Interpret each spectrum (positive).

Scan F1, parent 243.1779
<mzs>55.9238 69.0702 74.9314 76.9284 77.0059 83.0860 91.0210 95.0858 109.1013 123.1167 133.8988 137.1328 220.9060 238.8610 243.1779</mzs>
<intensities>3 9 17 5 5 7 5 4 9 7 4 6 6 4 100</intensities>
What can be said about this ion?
By mass alone: 137.1328 C10H17+, 123.1167 C9H15+, 109.1013 C8H13+, 95.0858 C7H11+, 83.0860 C6H11+, 69.0702 C5H9+. Eluted at 522 s.

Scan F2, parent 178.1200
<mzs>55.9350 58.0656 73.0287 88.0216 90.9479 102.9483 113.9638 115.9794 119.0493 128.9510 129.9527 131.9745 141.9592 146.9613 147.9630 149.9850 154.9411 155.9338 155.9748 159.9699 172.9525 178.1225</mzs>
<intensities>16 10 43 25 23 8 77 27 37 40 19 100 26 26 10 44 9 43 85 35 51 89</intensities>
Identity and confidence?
By mass alone: 73.0287 C3H5O2+, 58.0656 C3H8N+. Eluted at 523 s.

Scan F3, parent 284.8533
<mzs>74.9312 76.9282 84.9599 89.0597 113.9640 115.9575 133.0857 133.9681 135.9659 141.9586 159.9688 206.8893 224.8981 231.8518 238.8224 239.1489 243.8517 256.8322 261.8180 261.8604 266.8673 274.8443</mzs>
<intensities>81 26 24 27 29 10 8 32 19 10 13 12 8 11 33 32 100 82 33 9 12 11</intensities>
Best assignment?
Reads as inorganic or metal-containing ion. (p = 0.80). Eluted at 511 s.

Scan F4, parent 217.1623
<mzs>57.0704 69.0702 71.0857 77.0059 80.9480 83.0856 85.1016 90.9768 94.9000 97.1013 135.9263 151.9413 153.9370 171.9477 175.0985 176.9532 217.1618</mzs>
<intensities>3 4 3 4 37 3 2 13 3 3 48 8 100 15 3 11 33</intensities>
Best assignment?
Tentative composition C12H25OS+. This spectrum alone may not be enough to confirm it. Some main peaks are unassigned, so the spectrum may be mixed. Eluted at 409 s.

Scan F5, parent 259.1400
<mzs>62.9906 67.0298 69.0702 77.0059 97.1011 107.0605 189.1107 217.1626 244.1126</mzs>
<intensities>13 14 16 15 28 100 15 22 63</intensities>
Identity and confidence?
By mass alone: 97.1011 C7H13+, 67.0298 C3H3N2+. Eluted at 365 s.

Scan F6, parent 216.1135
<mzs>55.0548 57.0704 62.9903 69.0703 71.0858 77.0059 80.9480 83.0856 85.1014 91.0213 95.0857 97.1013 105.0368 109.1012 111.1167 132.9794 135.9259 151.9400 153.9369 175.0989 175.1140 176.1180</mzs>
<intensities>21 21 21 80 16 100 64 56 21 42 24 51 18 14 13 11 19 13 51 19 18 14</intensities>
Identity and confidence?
By mass alone: 111.1167 C8H15+, 109.1012 C8H13+, 97.1013 C7H13+, 95.0857 C7H11+, 85.1014 C6H13+, 83.0856 C6H11+, 71.0858 C5H11+, 69.0703 C5H9+, 57.0704 C4H9+, 55.0548 C4H7+. Eluted at 357 s.

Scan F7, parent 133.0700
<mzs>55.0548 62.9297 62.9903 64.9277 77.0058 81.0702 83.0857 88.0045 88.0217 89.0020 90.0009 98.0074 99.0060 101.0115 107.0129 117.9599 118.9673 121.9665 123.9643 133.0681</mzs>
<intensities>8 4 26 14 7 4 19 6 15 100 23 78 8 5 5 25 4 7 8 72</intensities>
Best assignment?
By mass alone: 83.0857 C6H11+, 55.0548 C4H7+. Eluted at 366 s.

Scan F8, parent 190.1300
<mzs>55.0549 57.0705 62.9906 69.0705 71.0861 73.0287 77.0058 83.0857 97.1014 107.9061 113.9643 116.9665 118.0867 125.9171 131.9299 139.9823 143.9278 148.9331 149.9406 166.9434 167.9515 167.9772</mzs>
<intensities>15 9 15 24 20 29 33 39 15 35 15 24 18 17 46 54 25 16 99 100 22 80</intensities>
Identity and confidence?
By mass alone: 118.0867 C5H12NO2+, 97.1014 C7H13+, 83.0857 C6H11+. Eluted at 558 s.

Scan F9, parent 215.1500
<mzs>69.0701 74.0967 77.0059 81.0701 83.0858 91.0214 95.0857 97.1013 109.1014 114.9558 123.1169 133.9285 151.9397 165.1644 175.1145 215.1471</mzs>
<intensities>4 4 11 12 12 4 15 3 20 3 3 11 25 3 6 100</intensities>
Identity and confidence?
By mass alone: 123.1169 C9H15+, 74.0967 C4H12N+. Eluted at 361 s.

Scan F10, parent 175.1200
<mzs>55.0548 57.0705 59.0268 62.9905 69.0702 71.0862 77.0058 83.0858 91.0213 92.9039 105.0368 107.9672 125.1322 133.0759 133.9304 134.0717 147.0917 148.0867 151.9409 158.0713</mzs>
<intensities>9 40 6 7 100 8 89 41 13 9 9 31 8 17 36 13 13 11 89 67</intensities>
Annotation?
By mass alone: 83.0858 C6H11+, 71.0862 C5H11+, 69.0702 C5H9+, 57.0705 C4H9+, 55.0548 C4H7+. Eluted at 443 s.

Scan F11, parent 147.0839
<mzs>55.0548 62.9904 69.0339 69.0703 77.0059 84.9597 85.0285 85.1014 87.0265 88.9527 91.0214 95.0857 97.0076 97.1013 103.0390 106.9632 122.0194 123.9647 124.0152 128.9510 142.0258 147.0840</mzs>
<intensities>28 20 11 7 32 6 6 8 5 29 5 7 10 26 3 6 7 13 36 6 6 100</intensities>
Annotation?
Likely formula C7H14OS ([M+H]+, ion C7H15OS+). (p = 0.82). Eluted at 569 s.
Peaks:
- 55.0548 C4H7+ (C3H8OS lost)
- 62.9904 CH3OS+ (C6H12 lost)
- 69.0339 C4H5O+ (C3H10S lost)
- 69.0703 C5H9+ (C2H6OS lost)
- 77.0059 C2H5OS+ (C5H10 lost)
- 85.1014 C6H13+ (CH2OS lost)
- 87.0265 C4H7S+ (C3H8O lost)
- 91.0214 C3H7OS+ (C4H8 lost)
- 95.0857 C7H11+ (H4OS lost)
- 97.1013 C7H13+ (H2OS lost)
- 147.0840 C7H15OS+ precursor

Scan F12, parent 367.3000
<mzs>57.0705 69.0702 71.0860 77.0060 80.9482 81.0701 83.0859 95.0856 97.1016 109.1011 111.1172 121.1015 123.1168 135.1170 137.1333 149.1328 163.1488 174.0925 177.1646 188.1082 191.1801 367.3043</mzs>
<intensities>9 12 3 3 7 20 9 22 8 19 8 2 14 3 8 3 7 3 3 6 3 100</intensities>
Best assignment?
Ranked ion formulas (unconfirmed): C26H39O+ 0.65. Under C26H39O+: fragment formulas: 191.1801 C14H23+, 177.1646 C13H21+, 163.1488 C12H19+, 149.1328 C11H17+, 137.1333 C10H17+, 135.1170 C10H15+, 123.1168 C9H15+, 121.1015 C9H13+, 111.1172 C8H15+, 109.1011 C8H13+, 97.1016 C7H13+, 95.0856 C7H11+, 83.0859 C6H11+, 81.0701 C6H9+, 71.0860 C5H11+, 69.0702 C5H9+, 57.0705 C4H9+. Eluted at 350 s.

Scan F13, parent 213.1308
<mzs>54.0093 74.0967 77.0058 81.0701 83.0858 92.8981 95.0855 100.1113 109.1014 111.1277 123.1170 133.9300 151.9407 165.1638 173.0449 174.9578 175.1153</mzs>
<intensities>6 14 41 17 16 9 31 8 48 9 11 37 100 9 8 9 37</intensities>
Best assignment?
Tentative composition C12H21OS+. This spectrum alone may not be enough to confirm it. (p = 0.53). Eluted at 372 s.
Peaks:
- 77.0058 C2H5OS+ (C10H16 lost)
- 81.0701 C6H9+ (C6H12OS lost)
- 83.0858 C6H11+ (C6H10OS lost)
- 95.0855 C7H11+ (C5H10OS lost)
- 109.1014 C8H13+ (C4H8OS lost)
- 123.1170 C9H15+ (C3H6OS lost)
- 165.1638 C12H21+ (OS lost)
- 175.1153 C9H19OS+ (C3H2 lost)

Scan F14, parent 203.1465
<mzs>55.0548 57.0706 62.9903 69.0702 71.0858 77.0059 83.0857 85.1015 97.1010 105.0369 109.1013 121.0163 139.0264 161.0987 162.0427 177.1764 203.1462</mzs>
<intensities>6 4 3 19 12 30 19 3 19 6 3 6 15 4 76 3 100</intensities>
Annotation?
Tentative composition C11H23OS+. (p = 0.55). Eluted at 402 s.
Peaks:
- 55.0548 C4H7+ (C7H16OS lost)
- 57.0706 C4H9+ (C7H14OS lost)
- 62.9903 CH3OS+ (C10H20 lost)
- 69.0702 C5H9+ (C6H14OS lost)
- 71.0858 C5H11+ (C6H12OS lost)
- 77.0059 C2H5OS+ (C9H18 lost)
- 83.0857 C6H11+ (C5H12OS lost)
- 85.1015 C6H13+ (C5H10OS lost)
- 97.1010 C7H13+ (C4H10OS lost)
- 105.0369 C4H9OS+ (C7H14 lost)
- 161.0987 C8H17OS+ (C3H6 lost)
- 203.1462 C11H23OS+ precursor
Possible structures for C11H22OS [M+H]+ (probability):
- CCCCCCCCCCC=S=O (in silico) (0.17)
- other (0.83)

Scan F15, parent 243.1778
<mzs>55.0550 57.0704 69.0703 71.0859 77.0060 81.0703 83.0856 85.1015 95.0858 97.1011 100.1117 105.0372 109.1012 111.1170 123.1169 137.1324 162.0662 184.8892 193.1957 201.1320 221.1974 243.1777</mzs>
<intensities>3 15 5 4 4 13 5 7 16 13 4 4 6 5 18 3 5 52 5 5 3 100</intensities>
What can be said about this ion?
By mass alone: 137.1324 C10H17+, 123.1169 C9H15+, 111.1170 C8H15+, 109.1012 C8H13+, 100.1117 C6H14N+, 97.1011 C7H13+, 95.0858 C7H11+, 85.1015 C6H13+, 83.0856 C6H11+, 81.0703 C6H9+, 71.0859 C5H11+, 69.0703 C5H9+, 57.0704 C4H9+, 55.0550 C4H7+. Eluted at 353 s.

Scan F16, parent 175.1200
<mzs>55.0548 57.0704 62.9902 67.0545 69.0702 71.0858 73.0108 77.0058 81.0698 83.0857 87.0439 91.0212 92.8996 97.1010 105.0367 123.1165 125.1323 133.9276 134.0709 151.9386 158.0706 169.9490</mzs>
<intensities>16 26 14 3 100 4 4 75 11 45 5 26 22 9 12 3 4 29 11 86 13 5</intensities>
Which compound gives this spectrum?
By mass alone: 97.1010 C7H13+, 83.0857 C6H11+, 81.0698 C6H9+, 69.0702 C5H9+, 57.0704 C4H9+, 55.0548 C4H7+. Eluted at 346 s.

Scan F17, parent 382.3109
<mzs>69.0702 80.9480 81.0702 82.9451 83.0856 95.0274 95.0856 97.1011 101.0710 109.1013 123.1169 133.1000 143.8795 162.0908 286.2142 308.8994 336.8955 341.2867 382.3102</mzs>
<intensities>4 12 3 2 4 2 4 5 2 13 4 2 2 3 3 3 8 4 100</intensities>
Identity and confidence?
Tentative composition C26H40NO+. (p = 0.76). Eluted at 348 s.
Peaks:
- 69.0702 C5H9+
- 81.0702 C6H9+
- 83.0856 C6H11+
- 95.0856 C7H11+
- 97.1011 C7H13+
- 109.1013 C8H13+
- 123.1169 C9H15+
- 162.0908 C10H12NO+
- 341.2867 C24H37O+ (C2H3N lost)
- 382.3102 C26H40NO+ precursor

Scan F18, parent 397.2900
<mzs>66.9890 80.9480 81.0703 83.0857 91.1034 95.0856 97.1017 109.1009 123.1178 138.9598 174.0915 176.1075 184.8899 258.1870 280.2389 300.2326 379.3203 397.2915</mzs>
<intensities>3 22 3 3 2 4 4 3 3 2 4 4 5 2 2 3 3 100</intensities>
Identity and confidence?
Tentative composition C21H42NaO5+. This ion alone may not settle the call. Eluted at 348 s.

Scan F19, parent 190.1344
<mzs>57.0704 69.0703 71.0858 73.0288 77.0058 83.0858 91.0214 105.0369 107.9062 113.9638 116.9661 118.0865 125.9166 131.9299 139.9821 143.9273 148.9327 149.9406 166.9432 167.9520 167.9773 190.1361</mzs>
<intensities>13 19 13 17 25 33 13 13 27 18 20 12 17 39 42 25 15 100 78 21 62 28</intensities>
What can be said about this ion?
Tentative composition C10H21OS+. What was isolated is the M+1 isotope of that ion. Eluted at 547 s.

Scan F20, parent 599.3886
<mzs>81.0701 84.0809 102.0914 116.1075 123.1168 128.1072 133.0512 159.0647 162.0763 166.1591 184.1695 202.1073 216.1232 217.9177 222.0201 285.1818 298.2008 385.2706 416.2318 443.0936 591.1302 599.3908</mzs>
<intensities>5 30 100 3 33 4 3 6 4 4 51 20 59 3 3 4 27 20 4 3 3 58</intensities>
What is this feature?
By mass alone: 123.1168 C9H15+, 84.0809 C5H10N+, 81.0701 C6H9+. Often a marker: 84.0809 (lysine or pipecolate immonium); isomers are possible. Eluted at 496 s.

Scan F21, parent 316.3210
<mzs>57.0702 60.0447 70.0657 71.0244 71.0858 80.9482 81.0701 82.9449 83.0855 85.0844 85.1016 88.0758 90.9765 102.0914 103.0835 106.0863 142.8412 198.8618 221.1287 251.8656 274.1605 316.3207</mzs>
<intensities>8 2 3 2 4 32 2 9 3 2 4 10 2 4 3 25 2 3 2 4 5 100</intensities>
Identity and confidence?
Composition C19H42NO2+; not identified further. This scan alone may not settle the call. (p = 0.90). Eluted at 349 s.
Peaks:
- 57.0702 C4H9+
- 71.0858 C5H11+
- 81.0701 C6H9+
- 83.0855 C6H11+
- 85.1016 C6H13+
- 316.3207 C19H42NO2+ precursor

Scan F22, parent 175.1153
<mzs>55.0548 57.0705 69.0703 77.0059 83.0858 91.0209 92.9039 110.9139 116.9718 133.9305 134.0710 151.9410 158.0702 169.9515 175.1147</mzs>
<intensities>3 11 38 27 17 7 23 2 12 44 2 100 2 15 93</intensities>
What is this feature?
Tentative composition C9H19OS+. Eluted at 422 s.

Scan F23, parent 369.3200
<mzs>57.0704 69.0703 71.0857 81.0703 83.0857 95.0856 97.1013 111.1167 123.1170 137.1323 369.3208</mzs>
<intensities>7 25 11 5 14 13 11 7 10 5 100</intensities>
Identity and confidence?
By mass alone: 137.1323 C10H17+, 123.1170 C9H15+, 111.1167 C8H15+, 97.1013 C7H13+, 95.0856 C7H11+, 83.0857 C6H11+, 81.0703 C6H9+, 71.0857 C5H11+, 69.0703 C5H9+, 57.0704 C4H9+. Ranked ion formulas (unconfirmed): C20H41N4O2+ 0.10. Eluted at 360 s.

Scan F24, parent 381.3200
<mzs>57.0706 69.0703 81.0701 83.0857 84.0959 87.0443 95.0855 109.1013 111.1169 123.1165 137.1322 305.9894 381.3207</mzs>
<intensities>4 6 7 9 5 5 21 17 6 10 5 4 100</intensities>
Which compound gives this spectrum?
By mass alone: 137.1322 C10H17+, 123.1165 C9H15+, 111.1169 C8H15+, 109.1013 C8H13+, 95.0855 C7H11+, 87.0443 C4H7O2+, 83.0857 C6H11+, 81.0701 C6H9+, 69.0703 C5H9+, 57.0706 C4H9+. Ranked ion formulas (unconfirmed): C21H41N4O2+ 0.08. Eluted at 359 s.

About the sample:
Source given for the study: environmental samples
Mass spectrometer: Q Exactive
Preparation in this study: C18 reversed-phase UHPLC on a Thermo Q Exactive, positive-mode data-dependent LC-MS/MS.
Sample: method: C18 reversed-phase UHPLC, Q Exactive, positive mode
Dataset: EMP 500 Metabolomics
Tags: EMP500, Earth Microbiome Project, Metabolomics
